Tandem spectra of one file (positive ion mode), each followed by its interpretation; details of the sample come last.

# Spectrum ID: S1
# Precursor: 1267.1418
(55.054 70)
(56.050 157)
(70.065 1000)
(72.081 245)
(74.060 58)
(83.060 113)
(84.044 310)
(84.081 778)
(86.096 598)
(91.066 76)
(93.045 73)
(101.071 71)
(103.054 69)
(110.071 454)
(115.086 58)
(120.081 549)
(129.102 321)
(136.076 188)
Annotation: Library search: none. No formula scored well. By mass alone: 136.076 C8H10NO+, 129.102 C6H13N2O+, 120.081 C8H10N+, 115.086 C5H11N2O+, 110.071 C5H8N3+, 103.054 C8H7+, 101.071 C4H9N2O+, 93.045 C5H5N2+, 86.096 C5H12N+, 84.081 C5H10N+, 84.044 C4H6NO+, 83.060 C4H7N2+, 74.060 C3H8NO+, 72.081 C4H10N+, 70.065 C4H8N+, 56.050 C3H6N+, 55.054 C4H7+. Eluted at 5.0 min.

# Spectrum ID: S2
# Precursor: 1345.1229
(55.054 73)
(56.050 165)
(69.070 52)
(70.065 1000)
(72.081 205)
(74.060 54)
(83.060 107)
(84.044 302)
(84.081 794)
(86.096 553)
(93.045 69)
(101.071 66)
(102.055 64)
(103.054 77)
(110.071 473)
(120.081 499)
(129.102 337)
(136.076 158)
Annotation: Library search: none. No formula scored well. By mass alone: 136.076 C8H10NO+, 129.102 C6H13N2O+, 120.081 C8H10N+, 110.071 C5H8N3+, 103.054 C8H7+, 102.055 C4H8NO2+, 101.071 C4H9N2O+, 93.045 C5H5N2+, 86.096 C5H12N+, 84.081 C5H10N+, 84.044 C4H6NO+, 83.060 C4H7N2+, 74.060 C3H8NO+, 72.081 C4H10N+, 70.065 C4H8N+, 69.070 C5H9+, 56.050 C3H6N+, 55.054 C4H7+. Eluted at 5.0 min.

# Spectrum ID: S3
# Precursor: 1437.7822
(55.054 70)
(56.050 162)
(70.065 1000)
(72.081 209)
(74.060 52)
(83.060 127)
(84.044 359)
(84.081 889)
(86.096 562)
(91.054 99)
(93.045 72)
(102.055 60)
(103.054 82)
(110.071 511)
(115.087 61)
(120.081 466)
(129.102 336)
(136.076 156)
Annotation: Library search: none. No formula scored well. By mass alone: 136.076 C8H10NO+, 129.102 C6H13N2O+, 120.081 C8H10N+, 115.087 C5H11N2O+, 110.071 C5H8N3+, 103.054 C8H7+, 102.055 C4H8NO2+, 93.045 C5H5N2+, 91.054 C7H7+, 86.096 C5H12N+, 84.081 C5H10N+, 84.044 C4H6NO+, 83.060 C4H7N2+, 74.060 C3H8NO+, 72.081 C4H10N+, 70.065 C4H8N+, 56.050 C3H6N+, 55.054 C4H7+. Eluted at 5.0 min.

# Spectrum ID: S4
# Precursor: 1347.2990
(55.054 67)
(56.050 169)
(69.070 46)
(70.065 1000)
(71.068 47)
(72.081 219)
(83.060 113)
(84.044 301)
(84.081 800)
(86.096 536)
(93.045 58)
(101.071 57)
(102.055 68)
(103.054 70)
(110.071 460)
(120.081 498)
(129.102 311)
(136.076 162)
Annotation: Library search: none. No formula scored well. By mass alone: 136.076 C8H10NO+, 129.102 C6H13N2O+, 120.081 C8H10N+, 110.071 C5H8N3+, 103.054 C8H7+, 102.055 C4H8NO2+, 101.071 C4H9N2O+, 93.045 C5H5N2+, 86.096 C5H12N+, 84.081 C5H10N+, 84.044 C4H6NO+, 83.060 C4H7N2+, 72.081 C4H10N+, 70.065 C4H8N+, 56.050 C3H6N+, 55.054 C4H7+. Eluted at 5.0 min.

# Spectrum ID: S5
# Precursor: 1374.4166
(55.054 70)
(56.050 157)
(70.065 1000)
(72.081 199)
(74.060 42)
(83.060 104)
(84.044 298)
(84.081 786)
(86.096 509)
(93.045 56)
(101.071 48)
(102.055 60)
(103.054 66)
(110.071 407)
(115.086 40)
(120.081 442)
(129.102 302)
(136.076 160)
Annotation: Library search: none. No formula scored well. By mass alone: 136.076 C8H10NO+, 129.102 C6H13N2O+, 120.081 C8H10N+, 110.071 C5H8N3+, 103.054 C8H7+, 102.055 C4H8NO2+, 93.045 C5H5N2+, 86.096 C5H12N+, 84.081 C5H10N+, 84.044 C4H6NO+, 83.060 C4H7N2+, 72.081 C4H10N+, 70.065 C4H8N+, 56.050 C3H6N+, 55.054 C4H7+. Eluted at 5.0 min.

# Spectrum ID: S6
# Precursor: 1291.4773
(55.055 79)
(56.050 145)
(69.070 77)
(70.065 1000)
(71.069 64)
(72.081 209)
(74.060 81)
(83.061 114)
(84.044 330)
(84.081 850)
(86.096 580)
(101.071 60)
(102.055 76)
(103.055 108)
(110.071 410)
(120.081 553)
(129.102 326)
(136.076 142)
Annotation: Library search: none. No formula scored well. By mass alone: 129.102 C6H13N2O+, 120.081 C8H10N+, 110.071 C5H8N3+, 103.055 C8H7+, 102.055 C4H8NO2+, 101.071 C4H9N2O+, 86.096 C5H12N+, 84.081 C5H10N+, 84.044 C4H6NO+, 83.061 C4H7N2+, 74.060 C3H8NO+, 72.081 C4H10N+, 70.065 C4H8N+, 69.070 C5H9+, 56.050 C3H6N+, 55.055 C4H7+. Eluted at 5.0 min.

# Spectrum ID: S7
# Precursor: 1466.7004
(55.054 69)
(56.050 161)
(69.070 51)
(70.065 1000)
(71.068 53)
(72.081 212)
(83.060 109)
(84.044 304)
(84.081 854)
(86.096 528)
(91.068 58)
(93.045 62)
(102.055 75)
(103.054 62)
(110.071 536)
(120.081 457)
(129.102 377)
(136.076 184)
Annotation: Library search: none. No formula scored well. By mass alone: 136.076 C8H10NO+, 129.102 C6H13N2O+, 120.081 C8H10N+, 110.071 C5H8N3+, 103.054 C8H7+, 102.055 C4H8NO2+, 93.045 C5H5N2+, 86.096 C5H12N+, 84.081 C5H10N+, 84.044 C4H6NO+, 83.060 C4H7N2+, 72.081 C4H10N+, 70.065 C4H8N+, 69.070 C5H9+, 56.050 C3H6N+, 55.054 C4H7+. Eluted at 5.0 min.

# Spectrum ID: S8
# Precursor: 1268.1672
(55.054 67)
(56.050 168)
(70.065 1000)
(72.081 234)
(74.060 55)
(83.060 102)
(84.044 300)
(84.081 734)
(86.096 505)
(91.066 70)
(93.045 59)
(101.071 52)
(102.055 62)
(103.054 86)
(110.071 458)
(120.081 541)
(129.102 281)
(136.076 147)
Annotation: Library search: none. No formula scored well. By mass alone: 136.076 C8H10NO+, 129.102 C6H13N2O+, 120.081 C8H10N+, 110.071 C5H8N3+, 103.054 C8H7+, 102.055 C4H8NO2+, 101.071 C4H9N2O+, 93.045 C5H5N2+, 86.096 C5H12N+, 84.081 C5H10N+, 84.044 C4H6NO+, 83.060 C4H7N2+, 74.060 C3H8NO+, 72.081 C4H10N+, 70.065 C4H8N+, 56.050 C3H6N+, 55.054 C4H7+. Eluted at 5.0 min.

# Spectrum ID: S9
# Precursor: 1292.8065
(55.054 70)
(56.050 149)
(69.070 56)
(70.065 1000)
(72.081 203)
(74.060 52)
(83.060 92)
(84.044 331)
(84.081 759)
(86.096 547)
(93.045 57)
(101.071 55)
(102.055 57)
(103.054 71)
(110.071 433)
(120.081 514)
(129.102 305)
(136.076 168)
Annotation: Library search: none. No formula scored well. By mass alone: 136.076 C8H10NO+, 129.102 C6H13N2O+, 120.081 C8H10N+, 110.071 C5H8N3+, 103.054 C8H7+, 102.055 C4H8NO2+, 101.071 C4H9N2O+, 93.045 C5H5N2+, 86.096 C5H12N+, 84.081 C5H10N+, 84.044 C4H6NO+, 83.060 C4H7N2+, 74.060 C3H8NO+, 72.081 C4H10N+, 70.065 C4H8N+, 69.070 C5H9+, 56.050 C3H6N+, 55.054 C4H7+. Eluted at 5.0 min.

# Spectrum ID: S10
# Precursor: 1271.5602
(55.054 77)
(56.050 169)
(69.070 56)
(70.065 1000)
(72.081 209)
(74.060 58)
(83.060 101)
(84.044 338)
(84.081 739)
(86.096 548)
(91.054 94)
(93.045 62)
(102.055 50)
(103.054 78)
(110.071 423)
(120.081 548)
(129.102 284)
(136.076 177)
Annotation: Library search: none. No formula scored well. By mass alone: 136.076 C8H10NO+, 129.102 C6H13N2O+, 120.081 C8H10N+, 110.071 C5H8N3+, 103.054 C8H7+, 93.045 C5H5N2+, 91.054 C7H7+, 86.096 C5H12N+, 84.081 C5H10N+, 84.044 C4H6NO+, 83.060 C4H7N2+, 74.060 C3H8NO+, 72.081 C4H10N+, 70.065 C4H8N+, 69.070 C5H9+, 56.050 C3H6N+, 55.054 C4H7+. Eluted at 5.0 min.

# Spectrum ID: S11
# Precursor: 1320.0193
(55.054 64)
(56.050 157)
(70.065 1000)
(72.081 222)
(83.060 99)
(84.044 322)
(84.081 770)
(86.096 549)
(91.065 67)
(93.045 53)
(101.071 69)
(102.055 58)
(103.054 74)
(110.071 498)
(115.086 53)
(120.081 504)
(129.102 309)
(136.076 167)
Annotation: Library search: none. No formula scored well. By mass alone: 136.076 C8H10NO+, 129.102 C6H13N2O+, 120.081 C8H10N+, 115.086 C5H11N2O+, 110.071 C5H8N3+, 103.054 C8H7+, 102.055 C4H8NO2+, 101.071 C4H9N2O+, 93.045 C5H5N2+, 86.096 C5H12N+, 84.081 C5H10N+, 84.044 C4H6NO+, 83.060 C4H7N2+, 72.081 C4H10N+, 70.065 C4H8N+, 56.050 C3H6N+, 55.054 C4H7+. Eluted at 5.0 min.

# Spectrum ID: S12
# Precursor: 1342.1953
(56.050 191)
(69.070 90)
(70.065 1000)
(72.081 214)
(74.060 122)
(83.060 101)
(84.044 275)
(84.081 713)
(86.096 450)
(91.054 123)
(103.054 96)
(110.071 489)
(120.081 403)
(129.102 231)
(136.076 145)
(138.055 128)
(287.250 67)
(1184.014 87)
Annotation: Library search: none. No formula scored well. By mass alone: 138.055 C7H8NO2+, 136.076 C8H10NO+, 129.102 C6H13N2O+, 120.081 C8H10N+, 110.071 C5H8N3+, 103.054 C8H7+, 91.054 C7H7+, 86.096 C5H12N+, 84.081 C5H10N+, 84.044 C4H6NO+, 83.060 C4H7N2+, 74.060 C3H8NO+, 72.081 C4H10N+, 70.065 C4H8N+, 69.070 C5H9+, 56.050 C3H6N+. Eluted at 5.1 min.

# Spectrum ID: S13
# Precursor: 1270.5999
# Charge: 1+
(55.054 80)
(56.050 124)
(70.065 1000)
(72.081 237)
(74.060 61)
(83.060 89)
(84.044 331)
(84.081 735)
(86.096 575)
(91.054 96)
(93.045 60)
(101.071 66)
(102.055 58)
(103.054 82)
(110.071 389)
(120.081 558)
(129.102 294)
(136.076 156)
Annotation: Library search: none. No formula scored well. By mass alone: 136.076 C8H10NO+, 129.102 C6H13N2O+, 120.081 C8H10N+, 110.071 C5H8N3+, 103.054 C8H7+, 102.055 C4H8NO2+, 101.071 C4H9N2O+, 93.045 C5H5N2+, 91.054 C7H7+, 86.096 C5H12N+, 84.081 C5H10N+, 84.044 C4H6NO+, 83.060 C4H7N2+, 74.060 C3H8NO+, 72.081 C4H10N+, 70.065 C4H8N+, 56.050 C3H6N+, 55.054 C4H7+. Eluted at 5.1 min.

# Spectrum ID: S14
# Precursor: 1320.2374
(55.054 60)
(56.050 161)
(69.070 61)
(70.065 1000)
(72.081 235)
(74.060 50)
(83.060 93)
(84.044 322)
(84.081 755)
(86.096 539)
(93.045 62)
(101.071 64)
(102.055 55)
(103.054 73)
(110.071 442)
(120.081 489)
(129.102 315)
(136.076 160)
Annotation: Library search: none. No formula scored well. By mass alone: 136.076 C8H10NO+, 129.102 C6H13N2O+, 120.081 C8H10N+, 110.071 C5H8N3+, 103.054 C8H7+, 102.055 C4H8NO2+, 101.071 C4H9N2O+, 93.045 C5H5N2+, 86.096 C5H12N+, 84.081 C5H10N+, 84.044 C4H6NO+, 83.060 C4H7N2+, 74.060 C3H8NO+, 72.081 C4H10N+, 70.065 C4H8N+, 69.070 C5H9+, 56.050 C3H6N+, 55.054 C4H7+. Eluted at 5.1 min.

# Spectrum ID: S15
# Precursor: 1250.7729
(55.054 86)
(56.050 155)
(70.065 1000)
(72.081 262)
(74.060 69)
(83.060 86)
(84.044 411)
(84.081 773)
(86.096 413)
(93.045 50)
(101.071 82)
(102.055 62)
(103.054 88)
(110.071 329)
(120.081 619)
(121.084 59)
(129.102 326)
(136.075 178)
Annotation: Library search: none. No formula scored well. By mass alone: 136.075 C8H10NO+, 129.102 C6H13N2O+, 120.081 C8H10N+, 110.071 C5H8N3+, 103.054 C8H7+, 102.055 C4H8NO2+, 101.071 C4H9N2O+, 93.045 C5H5N2+, 86.096 C5H12N+, 84.081 C5H10N+, 84.044 C4H6NO+, 83.060 C4H7N2+, 74.060 C3H8NO+, 72.081 C4H10N+, 70.065 C4H8N+, 56.050 C3H6N+, 55.054 C4H7+. Eluted at 5.1 min.

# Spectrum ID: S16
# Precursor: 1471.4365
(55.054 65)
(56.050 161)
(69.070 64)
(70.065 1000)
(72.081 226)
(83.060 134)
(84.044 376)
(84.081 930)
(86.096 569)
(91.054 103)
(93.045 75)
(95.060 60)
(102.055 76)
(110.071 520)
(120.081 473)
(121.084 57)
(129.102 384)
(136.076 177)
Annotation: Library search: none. No formula scored well. By mass alone: 136.076 C8H10NO+, 129.102 C6H13N2O+, 120.081 C8H10N+, 110.071 C5H8N3+, 102.055 C4H8NO2+, 95.060 C5H7N2+, 93.045 C5H5N2+, 91.054 C7H7+, 86.096 C5H12N+, 84.081 C5H10N+, 84.044 C4H6NO+, 83.060 C4H7N2+, 72.081 C4H10N+, 70.065 C4H8N+, 69.070 C5H9+, 56.050 C3H6N+, 55.054 C4H7+. Eluted at 5.1 min.

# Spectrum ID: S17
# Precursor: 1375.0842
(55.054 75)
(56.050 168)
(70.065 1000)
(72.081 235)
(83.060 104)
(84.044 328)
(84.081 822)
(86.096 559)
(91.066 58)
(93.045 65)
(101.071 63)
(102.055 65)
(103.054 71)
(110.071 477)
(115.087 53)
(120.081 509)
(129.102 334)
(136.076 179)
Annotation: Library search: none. No formula scored well. By mass alone: 136.076 C8H10NO+, 129.102 C6H13N2O+, 120.081 C8H10N+, 115.087 C5H11N2O+, 110.071 C5H8N3+, 103.054 C8H7+, 102.055 C4H8NO2+, 101.071 C4H9N2O+, 93.045 C5H5N2+, 86.096 C5H12N+, 84.081 C5H10N+, 84.044 C4H6NO+, 83.060 C4H7N2+, 72.081 C4H10N+, 70.065 C4H8N+, 56.050 C3H6N+, 55.054 C4H7+. Eluted at 5.1 min.

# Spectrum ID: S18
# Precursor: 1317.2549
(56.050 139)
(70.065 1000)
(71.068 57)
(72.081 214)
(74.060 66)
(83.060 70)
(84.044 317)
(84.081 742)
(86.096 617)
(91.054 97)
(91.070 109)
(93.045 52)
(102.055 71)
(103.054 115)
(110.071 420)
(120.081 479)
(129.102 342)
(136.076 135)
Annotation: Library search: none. No formula scored well. By mass alone: 136.076 C8H10NO+, 129.102 C6H13N2O+, 120.081 C8H10N+, 110.071 C5H8N3+, 103.054 C8H7+, 102.055 C4H8NO2+, 93.045 C5H5N2+, 91.054 C7H7+, 86.096 C5H12N+, 84.081 C5H10N+, 84.044 C4H6NO+, 83.060 C4H7N2+, 74.060 C3H8NO+, 72.081 C4H10N+, 70.065 C4H8N+, 56.050 C3H6N+. Eluted at 5.1 min.

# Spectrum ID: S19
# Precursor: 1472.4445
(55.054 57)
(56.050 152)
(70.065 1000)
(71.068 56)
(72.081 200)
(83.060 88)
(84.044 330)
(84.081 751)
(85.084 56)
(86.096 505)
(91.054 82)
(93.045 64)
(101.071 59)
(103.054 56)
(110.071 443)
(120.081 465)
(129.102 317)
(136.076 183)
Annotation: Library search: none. No formula scored well. By mass alone: 136.076 C8H10NO+, 129.102 C6H13N2O+, 120.081 C8H10N+, 110.071 C5H8N3+, 103.054 C8H7+, 101.071 C4H9N2O+, 93.045 C5H5N2+, 91.054 C7H7+, 86.096 C5H12N+, 84.081 C5H10N+, 84.044 C4H6NO+, 83.060 C4H7N2+, 72.081 C4H10N+, 70.065 C4H8N+, 56.050 C3H6N+, 55.054 C4H7+. Eluted at 5.1 min.

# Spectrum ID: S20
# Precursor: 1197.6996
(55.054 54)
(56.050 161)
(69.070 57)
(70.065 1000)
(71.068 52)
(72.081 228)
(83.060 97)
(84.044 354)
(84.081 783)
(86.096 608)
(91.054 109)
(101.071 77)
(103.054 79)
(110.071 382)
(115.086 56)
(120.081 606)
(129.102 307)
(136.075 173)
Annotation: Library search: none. No formula scored well. By mass alone: 136.075 C8H10NO+, 129.102 C6H13N2O+, 120.081 C8H10N+, 115.086 C5H11N2O+, 110.071 C5H8N3+, 103.054 C8H7+, 101.071 C4H9N2O+, 91.054 C7H7+, 86.096 C5H12N+, 84.081 C5H10N+, 84.044 C4H6NO+, 83.060 C4H7N2+, 72.081 C4H10N+, 70.065 C4H8N+, 69.070 C5H9+, 56.050 C3H6N+, 55.054 C4H7+. Eluted at 5.1 min.

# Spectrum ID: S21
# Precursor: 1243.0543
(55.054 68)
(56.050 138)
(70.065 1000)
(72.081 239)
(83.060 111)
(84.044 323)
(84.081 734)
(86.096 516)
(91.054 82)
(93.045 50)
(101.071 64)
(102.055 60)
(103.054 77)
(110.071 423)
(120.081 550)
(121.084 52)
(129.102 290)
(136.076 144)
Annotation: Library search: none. No formula scored well. By mass alone: 136.076 C8H10NO+, 129.102 C6H13N2O+, 120.081 C8H10N+, 110.071 C5H8N3+, 103.054 C8H7+, 102.055 C4H8NO2+, 101.071 C4H9N2O+, 91.054 C7H7+, 86.096 C5H12N+, 84.081 C5H10N+, 84.044 C4H6NO+, 83.060 C4H7N2+, 72.081 C4H10N+, 70.065 C4H8N+, 56.050 C3H6N+, 55.054 C4H7+. Eluted at 5.1 min.

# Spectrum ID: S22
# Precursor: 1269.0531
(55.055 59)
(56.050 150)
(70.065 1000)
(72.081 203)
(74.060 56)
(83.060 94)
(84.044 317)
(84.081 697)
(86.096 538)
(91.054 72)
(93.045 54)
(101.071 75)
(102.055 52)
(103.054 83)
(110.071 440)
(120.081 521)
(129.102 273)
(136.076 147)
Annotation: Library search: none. No formula scored well. By mass alone: 136.076 C8H10NO+, 129.102 C6H13N2O+, 120.081 C8H10N+, 110.071 C5H8N3+, 103.054 C8H7+, 102.055 C4H8NO2+, 101.071 C4H9N2O+, 93.045 C5H5N2+, 91.054 C7H7+, 86.096 C5H12N+, 84.081 C5H10N+, 84.044 C4H6NO+, 83.060 C4H7N2+, 74.060 C3H8NO+, 72.081 C4H10N+, 70.065 C4H8N+, 56.050 C3H6N+, 55.055 C4H7+. Eluted at 5.1 min.

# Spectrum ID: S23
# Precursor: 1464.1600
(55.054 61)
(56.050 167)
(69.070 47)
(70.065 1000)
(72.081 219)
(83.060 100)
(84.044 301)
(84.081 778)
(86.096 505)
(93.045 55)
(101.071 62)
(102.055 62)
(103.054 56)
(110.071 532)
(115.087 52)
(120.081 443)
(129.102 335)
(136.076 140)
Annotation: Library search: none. No formula scored well. By mass alone: 136.076 C8H10NO+, 129.102 C6H13N2O+, 120.081 C8H10N+, 115.087 C5H11N2O+, 110.071 C5H8N3+, 103.054 C8H7+, 102.055 C4H8NO2+, 101.071 C4H9N2O+, 93.045 C5H5N2+, 86.096 C5H12N+, 84.081 C5H10N+, 84.044 C4H6NO+, 83.060 C4H7N2+, 72.081 C4H10N+, 70.065 C4H8N+, 56.050 C3H6N+, 55.054 C4H7+. Eluted at 5.1 min.

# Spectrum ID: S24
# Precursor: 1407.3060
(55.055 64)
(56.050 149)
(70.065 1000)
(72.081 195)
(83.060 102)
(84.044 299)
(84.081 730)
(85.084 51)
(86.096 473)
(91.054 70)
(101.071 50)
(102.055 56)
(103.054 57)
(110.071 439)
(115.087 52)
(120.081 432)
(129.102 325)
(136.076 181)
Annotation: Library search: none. No formula scored well. By mass alone: 136.076 C8H10NO+, 129.102 C6H13N2O+, 120.081 C8H10N+, 115.087 C5H11N2O+, 110.071 C5H8N3+, 103.054 C8H7+, 102.055 C4H8NO2+, 91.054 C7H7+, 86.096 C5H12N+, 84.081 C5H10N+, 84.044 C4H6NO+, 83.060 C4H7N2+, 72.081 C4H10N+, 70.065 C4H8N+, 56.050 C3H6N+, 55.055 C4H7+. Eluted at 5.1 min.

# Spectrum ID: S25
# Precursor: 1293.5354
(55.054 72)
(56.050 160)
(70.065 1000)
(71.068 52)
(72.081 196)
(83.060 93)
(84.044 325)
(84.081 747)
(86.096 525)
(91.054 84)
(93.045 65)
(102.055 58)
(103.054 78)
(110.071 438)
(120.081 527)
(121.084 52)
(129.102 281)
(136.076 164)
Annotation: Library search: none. No formula scored well. By mass alone: 136.076 C8H10NO+, 129.102 C6H13N2O+, 120.081 C8H10N+, 110.071 C5H8N3+, 103.054 C8H7+, 102.055 C4H8NO2+, 93.045 C5H5N2+, 91.054 C7H7+, 86.096 C5H12N+, 84.081 C5H10N+, 84.044 C4H6NO+, 83.060 C4H7N2+, 72.081 C4H10N+, 70.065 C4H8N+, 56.050 C3H6N+, 55.054 C4H7+. Eluted at 5.1 min.

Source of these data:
Source: Mus musculus
Mass spectrometer: Q Exactive
Preparation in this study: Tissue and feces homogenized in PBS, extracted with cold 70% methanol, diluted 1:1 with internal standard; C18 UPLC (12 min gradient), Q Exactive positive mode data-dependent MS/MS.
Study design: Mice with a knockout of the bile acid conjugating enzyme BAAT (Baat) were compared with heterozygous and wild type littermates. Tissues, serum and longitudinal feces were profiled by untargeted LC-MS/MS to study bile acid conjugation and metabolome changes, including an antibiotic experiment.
Extract: 70% methanol
Material: blood serum
Study: BAAT knockout mouse metabolome
